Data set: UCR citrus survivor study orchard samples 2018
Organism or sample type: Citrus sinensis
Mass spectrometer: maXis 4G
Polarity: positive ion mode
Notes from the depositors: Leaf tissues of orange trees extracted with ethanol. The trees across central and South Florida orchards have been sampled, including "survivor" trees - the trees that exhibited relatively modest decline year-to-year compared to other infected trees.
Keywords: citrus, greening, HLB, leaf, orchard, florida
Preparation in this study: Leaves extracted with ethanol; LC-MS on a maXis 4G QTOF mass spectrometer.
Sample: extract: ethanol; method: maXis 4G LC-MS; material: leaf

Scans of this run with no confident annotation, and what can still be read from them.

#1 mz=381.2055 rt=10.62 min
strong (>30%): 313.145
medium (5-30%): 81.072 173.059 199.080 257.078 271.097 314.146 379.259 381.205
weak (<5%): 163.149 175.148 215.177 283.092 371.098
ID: Tentative composition C24H29O4+.

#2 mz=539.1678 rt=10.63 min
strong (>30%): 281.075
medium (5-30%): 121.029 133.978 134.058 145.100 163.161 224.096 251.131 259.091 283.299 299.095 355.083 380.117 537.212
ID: Composition C30H28NaO8+; not identified further. This scan alone may not settle the call. Some main peaks are unassigned, so the spectrum may be mixed.

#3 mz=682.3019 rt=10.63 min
strong (>30%): 302.101 [C16H16NO5+] 682.304 [C40H44NO9+ precursor]
medium (5-30%): 258.077 286.072 287.077 [C15H13NO5+•] 301.092 [C13H17O8+] 326.101 [C18H16NO5+] 336.123 [C20H18NO4+] 338.100 [C16H18O8+•] 354.126 [C24H18O3+•] 368.151 381.206 [C24H29O4+] 581.430 613.231 [C35H35NO9+•]
ID: C40H44NO9+; most likely C40H43NO9 as [M+H]+. No structure assigned. This scan alone may not settle the call.
Possible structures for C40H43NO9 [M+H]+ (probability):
  30% C=CC(C)(C)c1cc2c(O)c3c(c(C(C)(C)C=C)c2oc1=O)OC(C)(C)CC3c1c(OC)cc(O)c2c(=O)c3ccc(OC)c(OC)c3[nH]c12
  70% something else

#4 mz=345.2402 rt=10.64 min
strong (>30%): 81.031 [C3H6NaO+] 125.058 [C5H10NaO2+] 243.172 [C15H24NaO+] 345.236 [C20H34NaO3+ precursor]
medium (5-30%): 81.069 [C6H9+] 107.085 [C8H11+] 147.114 163.148 [C12H19+] 175.041 183.112 229.083 244.179 261.182 [C15H26NaO2+ (C5H8O lost)] 343.122
ID: C20H34NaO3+; most likely C20H34O3 as [M+Na]+. No structure assigned.
Possible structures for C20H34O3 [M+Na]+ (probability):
  11% CC(C)CC(=O)OC1CC2(C)OC(C)(C)C1CC1C(C)CCC12
  5% CC1=CCC2(C)CCC(O)(C(C)C)C2C(OC(=O)CC(C)C)C1
  4% CCC(C)C(=O)OC(C)(C)C12CC3CC(C1)C(C(C)(C)O)(C3)C2
  80% something else

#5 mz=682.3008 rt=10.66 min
strong (>30%): 682.301 [C40H44NO9+ precursor]
medium (5-30%): 302.102 [C16H16NO5+] 354.131 [C17H22O8+•] 368.152
weak (<5%): 287.078 [C15H13NO5+•] 303.100 [C20H15O3+] 312.087 [C17H14NO5+] 326.109 [C26H14+•] 338.103 [C19H16NO5+] 369.155 [C18H25O8+] 381.207 [C27H27NO+•] 423.324 506.460 613.228 [C35H35NO9+•]
ID: Tentative composition C40H44NO9+.
Possible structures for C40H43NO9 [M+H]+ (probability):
  21% C=CC(C)(C)c1cc2c(O)c3c(c(C(C)(C)C=C)c2oc1=O)OC(C)(C)CC3c1c(OC)cc(O)c2c(=O)c3ccc(OC)c(OC)c3[nH]c12
  79% something else

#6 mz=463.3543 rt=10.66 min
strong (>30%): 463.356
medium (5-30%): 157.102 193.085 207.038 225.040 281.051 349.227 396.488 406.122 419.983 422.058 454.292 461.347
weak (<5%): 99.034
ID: Tentative composition C30H48NaO2+. This ion alone may not settle the call.

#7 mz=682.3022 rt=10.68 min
strong (>30%): 682.301 [C40H44NO9+ precursor]
medium (5-30%): 262.251 302.101 [C16H16NO5+] 345.240 368.147 [C18H24O8+•] 423.321 614.236 [C35H36NO9+ (C5H8 lost)]
weak (<5%): 131.085 [C10H11+] 133.101 [C10H13+] 231.067 [C16H9NO+•] 287.087 313.148 [C12H25O9+] 340.115 [C16H20O8+•] 581.426
ID: C40H44NO9+; most likely C40H43NO9 as [M+H]+. No structure assigned. This scan alone may not settle the call.
Possible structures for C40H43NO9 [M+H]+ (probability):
  39% C=CC(C)(C)c1cc2c(O)c3c(c(C(C)(C)C=C)c2oc1=O)OC(C)(C)CC3c1c(OC)cc(O)c2c(=O)c3ccc(OC)c(OC)c3[nH]c12
  61% something else

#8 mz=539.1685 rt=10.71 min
strong (>30%): 281.080 [C17H13O4+]
medium (5-30%): 282.082 299.088 [C15H16NaO5+] 537.345
weak (<5%): 183.104 244.037 253.103 [C11H18NaO5+] 279.167 281.289 282.274 363.927 436.138 537.390 537.551
ID: Tentative composition C30H28NaO8+.

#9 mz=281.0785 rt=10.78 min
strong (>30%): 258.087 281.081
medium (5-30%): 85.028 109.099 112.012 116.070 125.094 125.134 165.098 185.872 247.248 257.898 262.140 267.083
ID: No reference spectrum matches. No confident formula. Small ions: 116.070 C5H10NO2+, 85.028 C4H5O2+.

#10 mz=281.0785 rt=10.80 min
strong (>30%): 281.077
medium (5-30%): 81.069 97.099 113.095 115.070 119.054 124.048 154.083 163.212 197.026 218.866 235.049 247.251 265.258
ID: Composition C15H14NaO4+; not identified further. Possibly formed in the source.

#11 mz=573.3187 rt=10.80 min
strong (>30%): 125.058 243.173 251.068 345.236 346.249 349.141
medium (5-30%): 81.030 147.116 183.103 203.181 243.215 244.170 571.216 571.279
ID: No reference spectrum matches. No confident formula. Small ions: 147.116 C11H15+.

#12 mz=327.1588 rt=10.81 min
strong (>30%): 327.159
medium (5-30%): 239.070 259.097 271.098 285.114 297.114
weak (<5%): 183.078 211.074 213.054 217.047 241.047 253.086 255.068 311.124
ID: Composition C20H23O4+; not identified further. This scan alone may not settle the call.

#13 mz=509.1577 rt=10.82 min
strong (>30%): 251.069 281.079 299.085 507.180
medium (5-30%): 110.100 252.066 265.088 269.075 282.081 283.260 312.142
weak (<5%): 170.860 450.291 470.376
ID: Reads as metal adduct ion.

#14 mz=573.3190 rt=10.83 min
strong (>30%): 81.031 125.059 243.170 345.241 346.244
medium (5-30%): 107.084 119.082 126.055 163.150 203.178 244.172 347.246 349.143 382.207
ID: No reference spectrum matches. No confident formula. Small ions: 126.055 C6H8NO2+, 125.059 C7H9O2+, 119.082 C4H11N2O2+.

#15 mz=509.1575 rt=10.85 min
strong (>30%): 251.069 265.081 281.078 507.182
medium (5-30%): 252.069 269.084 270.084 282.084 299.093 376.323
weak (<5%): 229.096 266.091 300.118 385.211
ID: Reads as metal adduct ion.

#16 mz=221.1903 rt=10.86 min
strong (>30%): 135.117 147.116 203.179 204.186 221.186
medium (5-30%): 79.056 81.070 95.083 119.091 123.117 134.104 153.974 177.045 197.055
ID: Composition C15H25O+; not identified further.

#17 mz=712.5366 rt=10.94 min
strong (>30%): 260.237 [C18H30N+] 532.472 [C34H62NO3+] 694.525 [C40H72NO8+ (H2O lost)] 695.527
medium (5-30%): 91.055 [C7H7+] 134.100 148.111 231.207 248.238 261.238 278.249 514.463 [C34H60NO2+] 533.478 534.476
ID: A weak lead: HexCer 34:3;O3, C40H73NO9, [M+H]+.

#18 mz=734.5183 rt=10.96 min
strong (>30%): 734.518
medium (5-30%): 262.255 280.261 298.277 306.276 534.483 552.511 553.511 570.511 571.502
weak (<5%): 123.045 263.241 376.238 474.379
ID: Composition C40H73NNaO9+; not identified further. This ion alone may not settle the call.

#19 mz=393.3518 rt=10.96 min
strong (>30%): 83.086 [C6H11+] 393.352 [C29H45+ precursor]
medium (5-30%): 81.069 [C6H9+] 84.075 131.087 133.103 137.020 145.102 157.099 253.200 279.098 295.243 376.241 391.194
ID: Tentative composition C29H45+. This scan alone may not settle the call.
Possible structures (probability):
  6% 7alpha-Hydroxystigmasterol, CCC(C=CC(C)C1CCC2C3C(O)C=C4CC(O)CCC4(C)C3CCC12C)C(C)C as [M+H-2H2O]+
  4% CCC(C=CC(C)C1CCC2C3C=CC4=CC=CCC4(C)C3CCC12C)C(C)C as [M+H]+
  4% CCC(C=CC(C)C1CCC2C3CC=C4CC(O)CC(O)C4(C)C3CCC12C)C(C)C as [M+H-2H2O]+
  86% something else

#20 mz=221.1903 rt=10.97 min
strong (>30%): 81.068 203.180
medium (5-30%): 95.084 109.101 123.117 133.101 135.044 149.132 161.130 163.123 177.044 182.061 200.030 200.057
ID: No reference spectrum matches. No confident formula. Mass differences fit H2O to 203.180. Small ions: 163.123 C10H15N2+, 149.132 C11H17+, 133.101 C10H13+, 123.117 C9H15+, 109.101 C8H13+.

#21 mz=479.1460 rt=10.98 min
strong (>30%): 251.068 [C14H12NaO3+]
medium (5-30%): 157.002 163.140 172.109 181.089 191.066 252.066 269.078 [C14H14NaO4+] 269.104 371.101 372.245 458.299 463.420 476.374
ID: Tentative composition C28H24NaO6+. This scan alone may not settle the call.

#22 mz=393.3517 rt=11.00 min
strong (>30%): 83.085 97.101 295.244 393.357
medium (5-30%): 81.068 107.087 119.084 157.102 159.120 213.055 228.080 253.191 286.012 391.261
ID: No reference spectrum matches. No confident formula. Small ions: 97.101 C7H13+, 83.085 C6H11+.

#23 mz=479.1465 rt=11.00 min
strong (>30%): 251.068 [C14H12NaO3+]
medium (5-30%): 252.073 269.076
weak (<5%): 181.080 237.117 270.079 351.174 476.774 477.216 477.312
ID: Tentative composition C28H24NaO6+. This scan alone may not settle the call.

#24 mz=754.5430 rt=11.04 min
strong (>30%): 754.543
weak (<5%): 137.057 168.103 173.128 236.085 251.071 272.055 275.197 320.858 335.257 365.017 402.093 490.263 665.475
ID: Tentative composition C40H77NNaO10+. This scan alone may not settle the call.

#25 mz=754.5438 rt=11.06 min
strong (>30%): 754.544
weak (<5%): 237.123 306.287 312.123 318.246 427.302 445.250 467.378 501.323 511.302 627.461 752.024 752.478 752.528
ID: Tentative composition C40H77NNaO10+. This scan alone may not settle the call.

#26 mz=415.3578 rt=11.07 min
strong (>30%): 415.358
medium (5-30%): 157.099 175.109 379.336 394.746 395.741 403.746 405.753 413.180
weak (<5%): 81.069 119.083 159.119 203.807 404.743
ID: Composition C28H47O2+; not identified further. This scan alone may not settle the call.

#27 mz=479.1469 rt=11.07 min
strong (>30%): 251.069 [C14H12NaO3+]
medium (5-30%): 252.073 269.076
weak (<5%): 253.076 291.153 381.117 477.350 477.398
ID: Tentative composition C28H24NaO6+. This scan alone may not settle the call.

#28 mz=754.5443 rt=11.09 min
strong (>30%): 754.546 [C40H77NNaO10+ precursor]
weak (<5%): 127.075 [C7H11O2+] 259.096 [C15H15O4+] 345.237 468.375 500.320 593.486 751.424 752.034
ID: A weak lead: HexCer 34:1;O4, C40H77NO10, [M+Na]+. This scan alone may not settle the call.

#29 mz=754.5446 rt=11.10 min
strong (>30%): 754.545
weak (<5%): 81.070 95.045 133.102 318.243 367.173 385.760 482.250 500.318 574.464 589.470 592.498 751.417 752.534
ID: Tentative composition C40H77NNaO10+. This scan alone may not settle the call.
